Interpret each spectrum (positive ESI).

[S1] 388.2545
87.046[13] | 89.061[100] = C4H9O2+ | 102.091[8] | 133.086[70] = C6H13O3+ | 134.090[13] | 147.045[15] | 148.047[8] | 177.113[40] = C8H17O4+ | 178.085[8] | 225.100[8] | 265.073[8] | 371.226[11] = C16H35O9+ loss of NH3
ID: Likely Octaethylene glycol, OCCOCCOCCOCCOCCOCCOCCOCCO (C16H34O9, [M+NH4]+). Class: Organooxygen compounds. Confidence 0.88. tR 2.4 min.
Structure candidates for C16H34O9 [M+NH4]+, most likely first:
0.88 Octaethylene glycol, OCCOCCOCCOCCOCCOCCOCCOCCO
0.12 none of these

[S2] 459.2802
70.065[9] | 84.082[5] | 86.097[9] | 89.060[100] = C4H9O2+ | 130.088[6] | 133.086[94] = C6H13O3+ | 142.124[5] | 144.074[6] | 147.044[19] = C9H7O2+ | 148.049[6] | 165.057[5] | 175.095[5] | 177.113[18] = C8H17O4+ | 204.103[13] | 207.109[5] | 208.097[18] | 215.142[5] | 219.063[5] | 221.138[7] = C10H21O5+ | 229.153[6] | 246.132[8] | 268.100[5] | 279.168[9] | 456.247[10] | 457.200[7]
ID: Likely decaethylene glycol, OCCOCCOCCOCCOCCOCCOCCOCCOCCOCCO (C20H42O11, [M+H]+). Class: Organooxygen compounds. Confidence 0.83. tR 2.5 min.
Structure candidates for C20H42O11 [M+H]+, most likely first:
0.83 decaethylene glycol, OCCOCCOCCOCCOCCOCCOCCOCCOCCOCCO
0.17 none of these

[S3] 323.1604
83.087[18] | 96.080[3] | 108.044[7] = C6H6NO+ | 109.046[3] | 122.060[8] = C7H8NO+ | 123.052[4] | 124.076[30] = C7H10NO+ | 126.091[24] = C7H12NO+ | 136.076[59] = C8H10NO+ | 137.059[11] = C8H9O2+ | 151.043[4] | 152.070[4] | 154.087[3] | 156.011[10] | 164.070[100] = C9H10NO2+ | 165.056[9] | 165.072[11] | 182.081[22] = C9H12NO3+ | 183.083[3] | 185.977[4] | 195.973[4] | 209.078[3] | 214.129[3] | 234.146[4] | 238.040[3] | 245.124[6] | 285.018[4] | 307.148[3] | 321.137[6]
ID: The ion is C16H23N2O5+. A better scan would help confirm this. Confidence 0.92. tR 2.6 min.

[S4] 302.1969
81.071[16] = C6H9+ | 84.081[7] = C5H10N+ | 101.023[5] = C4H5O3+ | 102.091[100] = C5H12NO+ | 123.117[42] = C9H15+ | 128.106[15] = C7H14NO+ | 302.194[25] = C15H28NO5+ (precursor)
ID: [M+H]+ of C15H27NO5; best candidate, uncertain: CC1(C)CC(OC(=O)CCC(=O)O)CC(C)(C)N1CCO. Confidence 0.65. tR 1.1 min.
Structure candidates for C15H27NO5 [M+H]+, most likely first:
0.65 CC1(C)CC(OC(=O)CCC(=O)O)CC(C)(C)N1CCO
0.05 CC1(C)CC(O)CC(C)(C)N1CCOC(=O)CCC(=O)O
0.04 CCON1C(C)(C)CC(OC(=O)CCC(=O)O)CC1(C)C
0.03 CC(O)N1C(C)(C)CC(OC(=O)CCC(=O)O)CC1(C)C
0.23 none of these

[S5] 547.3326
87.044[5] = C4H7O2+ | 89.060[86] = C4H9O2+ | 90.064[5] | 131.071[5] = C6H11O3+ | 133.087[100] = C6H13O3+ | 134.089[10] | 136.076[4] | 176.104[3] | 177.111[34] = C8H17O4+ | 178.119[3] | 215.141[7] | 481.256[4]
ID: Likely dodecaethylene glycol, OCCOCCOCCOCCOCCOCCOCCOCCOCCOCCOCCOCCO (C24H50O13, [M+H]+). Class: Organooxygen compounds. Confidence 0.81. tR 2.6 min.
Structure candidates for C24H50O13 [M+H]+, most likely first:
0.81 dodecaethylene glycol, OCCOCCOCCOCCOCCOCCOCCOCCOCCOCCOCCOCCO
0.19 none of these

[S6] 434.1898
112.041[7] | 112.113[5] | 127.087[19] = C6H11N2O+ | 128.089[5] | 129.138[8] = C7H17N2+ | 131.002[6] | 140.066[5] | 151.087[5] = C8H11N2O+ | 156.152[5] | 159.059[9] = C6H11N2OS+ | 169.096[49] | 170.099[10] | 183.120[8] = C11H19S+ | 193.046[6] = C6H13N2OS2+ | 200.092[5] = C9H14NO4+ | 201.070[25] | 202.069[10] = C12H12NS+ | 235.060[9] = C10H9N3O4+• | 239.187[6] = C12H23N4O+ | 240.171[6] = C12H22N3O2+ | 247.138[5] | 257.196[11] = C12H25N4O2+ | 266.105[6] | 272.143[8] = C12H22N3O2S+ | 273.144[6] = C13H25N2S2+ | 289.169[10] = C12H25N4O2S+ | 304.112[9] | 306.130[9] = C12H24N3O2S2+ | 323.155[16] | 324.159[5] | 347.160[4] | 374.166[7] | 392.178[21] = C15H30N5O3S2+ loss of C2H2O | 416.181[16] | 418.162[6] | 434.190[100] = C17H32N5O4S2+ (precursor)
ID: C17H32N5O4S2+; most likely C17H31N5O4S2 as [M+H]+. No structure assigned. A better scan would help confirm this. Confidence 0.80. tR 0.5 min.

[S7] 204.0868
68.050[9] = C4H6N+ | 82.067[4] | 84.045[100] = C4H6NO+ | 94.066[23] = C6H8N+ | 96.045[8] | 98.059[3] | 102.090[5] | 110.059[4] | 112.076[37] = C6H10NO+ loss of C2H4O4 | 114.055[80] = C5H8NO2+ loss of C3H6O3 | 115.060[4] | 122.060[7] = C7H8NO+ loss of CH6O4 | 130.050[24] = C5H8NO3+ loss of C3H6O2 | 140.071[30] = C7H10NO2+ loss of CH2O2 + H2O | 142.050[29] = C6H8NO3+ loss of C2H6O2 | 168.066[7] = C8H10NO3+ loss of 2 H2O | 186.076[46] = C8H12NO4+ loss of H2O | 187.080[3]
ID: [M+H]+ of C8H13NO5; best candidate, uncertain: 1-(2,3-dihydroxypropyl)-5-oxopyrrolidine-2-carboxylic acid, O=C(O)C1CCC(=O)N1CC(O)CO. Class: Carboxylic acids and derivatives. Confidence 0.52. tR 0.3 min.
Structure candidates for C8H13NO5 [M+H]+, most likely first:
0.52 1-(2,3-dihydroxypropyl)-5-oxopyrrolidine-2-carboxylic acid, O=C(O)C1CCC(=O)N1CC(O)CO
0.04 3-hydroxy-2-(4-hydroxy-2-oxopyrrolidin-1-yl)butanoic acid, CC(O)C(C(=O)O)N1CC(O)CC1=O
0.03 O=C(O)CN1C(=O)CCC1C(O)CO (in silico)
0.41 none of these

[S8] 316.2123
81.070[7] = C6H9+ | 84.081[10] = C5H10N+ | 102.092[100] = C5H12NO+ | 103.096[5] | 115.039[13] = C5H7O3+ | 123.117[28] = C9H15+ | 128.107[15] = C7H14NO+ | 184.170[3] | 195.093[9] | 316.212[14] = C16H30NO5+ (precursor)
ID: C16H30NO5+; most likely C16H29NO5 as [M+H]+. No structure assigned. Class: Fatty Acyls. Confidence 0.90. tR 2.3 min.
Structure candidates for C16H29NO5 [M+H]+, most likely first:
0.11 COC(=O)CCC(=O)OCCN1C(C)(C)CC(O)CC1(C)C
0.03 CC1(C)CC(OC(=O)CCCC(=O)O)CC(C)(C)N1CCO (in silico)
0.03 COC(=O)CCC(=O)OC1CC(C)(C)N(CCO)C(C)(C)C1 (in silico)
0.83 none of these

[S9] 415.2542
84.080[3] | 89.060[58] = C4H9O2+ | 99.044[6] = C5H7O2+ | 102.092[5] | 115.040[6] | 123.117[15] = C9H15+ | 133.085[52] = C6H13O3+ | 159.066[30] = C7H11O4+ | 176.093[4] | 177.113[9] | 204.105[4] | 216.123[100] | 217.127[7] | 242.140[3]
ID: The ion is C18H39O10+. Class: Organooxygen compounds. A better scan would help confirm this. Confidence 0.98. tR 2.5 min.

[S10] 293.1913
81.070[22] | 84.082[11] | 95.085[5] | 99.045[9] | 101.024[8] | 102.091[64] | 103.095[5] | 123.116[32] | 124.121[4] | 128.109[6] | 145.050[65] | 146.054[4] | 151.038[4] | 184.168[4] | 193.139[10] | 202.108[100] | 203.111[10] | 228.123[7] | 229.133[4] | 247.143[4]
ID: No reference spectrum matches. No formula scored well. Low-mass fragments fit 123.116 C9H15+, 102.091 C5H12NO+, 81.070 C6H9+. tR 2.3 min.

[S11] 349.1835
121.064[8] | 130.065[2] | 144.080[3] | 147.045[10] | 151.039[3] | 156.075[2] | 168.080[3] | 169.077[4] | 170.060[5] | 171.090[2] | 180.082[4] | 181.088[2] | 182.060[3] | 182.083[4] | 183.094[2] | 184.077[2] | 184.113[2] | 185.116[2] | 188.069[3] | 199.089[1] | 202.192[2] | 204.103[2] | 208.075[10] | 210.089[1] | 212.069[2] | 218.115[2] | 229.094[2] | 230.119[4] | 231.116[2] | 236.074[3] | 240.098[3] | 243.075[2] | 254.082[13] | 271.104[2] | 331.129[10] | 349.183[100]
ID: Ion formula probably C14H30NaO8+. This ion alone may not settle the call. tR 2.4 min.

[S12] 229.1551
70.066[16] = C4H8N+ | 96.080[7] = C6H10N+ | 98.059[4] | 114.054[15] = C5H8NO2+ | 114.087[6] | 118.920[6] | 118.941[4] | 124.076[16] = C7H10NO+ | 126.095[4] | 128.947[5] | 141.956[4] | 142.086[100] = C7H12NO2+ loss of C4H9NO | 143.093[5] | 145.927[6] | 155.974[4] | 170.081[6] = C8H12NO3+ loss of C3H9N | 184.109[4] | 229.154[90] = C11H21N2O3+ (precursor)
ID: [M]+ of C11H21N2O3; best candidate, uncertain: Tmap, CC(C(=O)N1CCCC1C(=O)[O-])[N+](C)(C)C. Confidence 0.67. tR 0.4 min.
Structure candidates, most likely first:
0.67 Tmap, CC(C(=O)N1CCCC1C(=O)[O-])[N+](C)(C)C as [M]+
0.03 C[N+](C)(C)CCC(=O)N1CCCC1C(=O)O as [M]+ (in silico)
0.30 none of these

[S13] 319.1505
120.044[5] = C7H6NO+ | 126.067[5] = C5H8N3O+ | 131.001[7] | 132.048[7] | 147.044[9] = C9H7O2+ | 148.048[5] | 150.055[10] = C8H8NO2+ | 151.062[4] = C6H7N4O+ | 204.095[6] | 230.094[6] | 231.076[37] = C12H11N2O3+ loss of C2H8N4 | 233.068[6] = C10H9N4O3+ loss of C4H10N2 | 233.090[7] | 233.141[8] = C12H17N4O+ loss of C2H2N2O2 | 234.143[4] | 259.119[39] = C13H15N4O2+ loss of CH4N2O | 260.122[6] | 261.130[48] | 262.131[6] | 277.130[100] = C13H17N4O3+ loss of CH2N2 | 278.134[20] | 284.113[29] | 285.120[7] | 302.127[11] | 303.132[10] = C14H17N5O3+•
ID: Ion formula probably C14H19N6O3+. Confidence 0.77. tR 2.2 min.

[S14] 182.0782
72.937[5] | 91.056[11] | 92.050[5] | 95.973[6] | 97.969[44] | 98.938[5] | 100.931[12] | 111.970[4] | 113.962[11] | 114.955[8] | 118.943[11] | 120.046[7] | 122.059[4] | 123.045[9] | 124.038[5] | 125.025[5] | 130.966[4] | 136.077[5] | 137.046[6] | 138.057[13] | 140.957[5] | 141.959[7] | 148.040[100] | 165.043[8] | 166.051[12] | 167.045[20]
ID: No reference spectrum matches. No formula scored well. tR 0.4 min.

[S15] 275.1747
119.050[16] = C8H7O+ | 129.140[3] | 147.044[100] = C9H7O2+ coumaroyl acylium | 148.047[14] | 204.101[63] = C12H14NO2+ loss of C4H9N | 205.106[5] | 275.175[5] = C16H23N2O2+ (precursor)
ID: Likely O=C(C=Cc1ccc(O)cc1)NCCCN1CCCC1 (C16H22N2O2, [M+H]+). Class: Cinnamic acids and derivatives. Confidence 0.74. tR 2.3 min.
Structure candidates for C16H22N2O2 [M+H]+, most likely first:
0.74 O=C(C=Cc1ccc(O)cc1)NCCCN1CCCC1
0.26 none of these

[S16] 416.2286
81.071[6] | 84.082[4] | 89.061[6] | 99.044[7] = C5H7O2+ | 102.092[11] = C5H12NO+ | 115.036[3] | 123.117[25] = C9H15+ | 124.121[3] | 128.106[4] | 131.002[4] | 133.089[4] | 145.050[31] = C6H9O4+ | 146.056[4] | 147.047[5] | 159.066[16] = C7H11O4+ | 162.078[5] | 202.108[100] = C9H16NO4+ | 203.112[10] | 216.123[53] = C10H18NO4+ | 217.125[5] | 228.125[7] | 229.127[4] | 297.136[4] | 416.226[15] = C20H34NO8+ (precursor)
ID: C20H34NO8+; most likely C20H33NO8 as [M+H]+. No structure assigned. A better scan would help confirm this. Confidence 0.89. tR 2.5 min.
